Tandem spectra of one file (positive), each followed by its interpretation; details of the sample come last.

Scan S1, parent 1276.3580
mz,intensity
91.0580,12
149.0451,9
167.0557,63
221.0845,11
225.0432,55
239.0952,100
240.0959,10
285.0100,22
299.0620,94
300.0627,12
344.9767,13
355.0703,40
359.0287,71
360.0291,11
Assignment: Likely siloxane background ion. Confidence 0.95. RT = 10.7 min

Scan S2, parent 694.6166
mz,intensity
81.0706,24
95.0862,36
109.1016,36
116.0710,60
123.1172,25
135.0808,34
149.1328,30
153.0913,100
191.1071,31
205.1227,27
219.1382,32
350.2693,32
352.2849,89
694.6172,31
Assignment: Ion formula probably C46H80NO3+. A better scan would help confirm this. Confidence 0.86. RT = 10.8 min.
Peak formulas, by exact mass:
694.6172 C46H80NO3+ (precursor)
352.2849 C21H38NO3+
350.2693 C21H36NO3+
219.1382 C14H19O2+
205.1227 C13H17O2+
191.1071 C12H15O2+
153.0913 C9H13O2+
149.1328 C11H17+
135.0808 C9H11O+
109.1016 C8H13+
95.0862 C7H11+
81.0706 C6H9+

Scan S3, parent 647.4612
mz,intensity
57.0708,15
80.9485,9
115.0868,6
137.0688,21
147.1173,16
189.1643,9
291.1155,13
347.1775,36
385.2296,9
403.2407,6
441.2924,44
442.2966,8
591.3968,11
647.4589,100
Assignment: Tentatively Irgafos 168, CC(C)(C)c1ccc(OP(Oc2ccc(C(C)(C)C)cc2C(C)(C)C)Oc2ccc(C(C)(C)C)cc2C(C)(C)C)c(C(C)(C)C)c1 or a related isomer (C42H63O3P, [M+H]+). A better scan would help confirm this. Confidence 0.50. RT = 10.8 min.
Chance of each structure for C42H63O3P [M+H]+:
Irgafos 168, CC(C)(C)c1ccc(OP(Oc2ccc(C(C)(C)C)cc2C(C)(C)C)Oc2ccc(C(C)(C)C)cc2C(C)(C)C)c(C(C)(C)C)c1 0.36
tris(2,6-ditert-butylphenyl) phosphite, CC(C)(C)c1cccc(C(C)(C)C)c1OP(Oc1c(C(C)(C)C)cccc1C(C)(C)C)Oc1c(C(C)(C)C)cccc1C(C)(C)C 0.03
something else 0.61
Peak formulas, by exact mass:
647.4589 C42H64O3P+ (precursor)
591.3968 C38H56O3P+ (C4H8 lost)
403.2407 C24H36O3P+
347.1775 C20H28O3P+
291.1155 C16H20O3P+
189.1643 C14H21+
147.1173 C11H15+
57.0708 C4H9+

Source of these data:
Source: Mus musculus
Acquired on: Q Exactive Plus
Study design: Neuro-2a cells were exposed to the neonicotinoids imidacloprid and acetamiprid at two doses, alongside untreated controls. Non-targeted lipidomics and metabolomics were used to assess changes in cellular profiles.
Treatment: imidacloprid
Material: cells
Strain: Neuro-2a
Study: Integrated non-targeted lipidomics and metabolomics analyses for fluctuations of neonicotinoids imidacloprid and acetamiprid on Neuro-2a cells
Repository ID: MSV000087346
